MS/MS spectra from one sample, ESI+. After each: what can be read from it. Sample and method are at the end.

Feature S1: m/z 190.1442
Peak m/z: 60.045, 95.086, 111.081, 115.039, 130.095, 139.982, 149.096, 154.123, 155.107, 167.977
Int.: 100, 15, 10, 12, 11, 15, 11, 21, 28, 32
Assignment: Likely formula C9H19NO3 ([M+H]+, ion C9H20NO3+). It comes off at 85 s.
Assigned peaks: 60.045 = C2H6NO+ | 95.086 = C7H11+ | 111.081 = C7H11O+ | 154.123 = C9H16NO+ | 155.107 = C9H15O2+

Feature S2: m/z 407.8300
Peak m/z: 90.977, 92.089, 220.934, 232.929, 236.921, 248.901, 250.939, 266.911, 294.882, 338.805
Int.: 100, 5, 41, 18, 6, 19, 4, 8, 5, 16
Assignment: Likely inorganic or metal-containing ion. It comes off at 467 s.

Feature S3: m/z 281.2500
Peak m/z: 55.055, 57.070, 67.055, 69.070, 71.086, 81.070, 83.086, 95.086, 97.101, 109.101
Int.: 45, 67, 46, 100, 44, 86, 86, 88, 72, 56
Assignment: By mass alone: 81.070 C6H9+, 71.086 C5H11+, 69.070 C5H9+, 67.055 C5H7+, 57.070 C4H9+, 55.055 C4H7+. Formula: undetermined. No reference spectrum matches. It comes off at 225 s.

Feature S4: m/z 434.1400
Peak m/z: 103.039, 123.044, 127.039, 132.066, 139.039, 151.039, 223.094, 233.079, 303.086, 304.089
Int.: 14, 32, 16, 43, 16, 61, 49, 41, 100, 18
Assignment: By mass alone: 139.039 C7H7O3+, 132.066 C5H10NO3+, 123.044 C7H7O2+, 103.039 C4H7O3+. Formula candidates: C16H24N3O11+, score 0.38. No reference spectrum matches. It comes off at 83 s.

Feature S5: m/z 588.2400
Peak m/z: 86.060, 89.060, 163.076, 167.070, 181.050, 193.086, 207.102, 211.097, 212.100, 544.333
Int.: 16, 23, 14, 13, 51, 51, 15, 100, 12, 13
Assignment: By mass alone: 89.060 C4H9O2+, 86.060 C4H8NO+. Often a marker: 89.060 (polyethylene glycol unit); isomers are possible. Formula: undetermined. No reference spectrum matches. It comes off at 117 s.

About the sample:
Species: Homo sapiens
Instrument: Q Exactive
Sample metadata: material: oral cavity swab; time: day 4; extract: ethanol-water (9:1); method: C18 reverse phase, positive ESI, Q Exactive
Repository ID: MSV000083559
